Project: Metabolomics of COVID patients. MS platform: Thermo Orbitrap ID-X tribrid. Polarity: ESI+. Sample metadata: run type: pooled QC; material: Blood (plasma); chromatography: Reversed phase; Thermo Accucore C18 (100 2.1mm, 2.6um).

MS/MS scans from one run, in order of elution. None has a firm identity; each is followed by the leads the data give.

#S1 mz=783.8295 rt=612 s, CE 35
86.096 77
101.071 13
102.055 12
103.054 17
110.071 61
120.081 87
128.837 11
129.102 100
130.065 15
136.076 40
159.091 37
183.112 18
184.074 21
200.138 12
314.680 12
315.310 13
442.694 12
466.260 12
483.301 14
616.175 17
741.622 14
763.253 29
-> Fragments with one fitting formula: 159.091 C10H11N2+, 136.076 C8H10NO+, 130.065 C9H8N+, 129.102 C6H13N2O+, 120.081 C8H10N+, 110.071 C5H8N3+, 103.054 C8H7+, 102.055 C4H8NO2+, 101.071 C4H9N2O+, 86.096 C5H12N+. Often a marker: 159.091 (tryptophan immonium), 136.076 (tyrosine immonium), 120.081 (phenylalanine immonium); isomers are possible.

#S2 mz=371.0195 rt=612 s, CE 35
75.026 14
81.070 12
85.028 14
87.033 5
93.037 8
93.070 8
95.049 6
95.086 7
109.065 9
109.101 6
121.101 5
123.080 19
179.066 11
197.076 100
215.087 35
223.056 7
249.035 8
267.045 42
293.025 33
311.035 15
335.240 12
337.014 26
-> Fragments with one fitting formula: 123.080 C8H11O+, 121.101 C9H13+, 109.101 C8H13+, 109.065 C7H9O+, 95.086 C7H11+, 95.049 C6H7O+, 93.070 C7H9+, 85.028 C4H5O2+, 81.070 C6H9+.

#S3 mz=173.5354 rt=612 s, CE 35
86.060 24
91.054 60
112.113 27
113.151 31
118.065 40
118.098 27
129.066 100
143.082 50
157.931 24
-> Unassigned. The spectrum may be mixed.
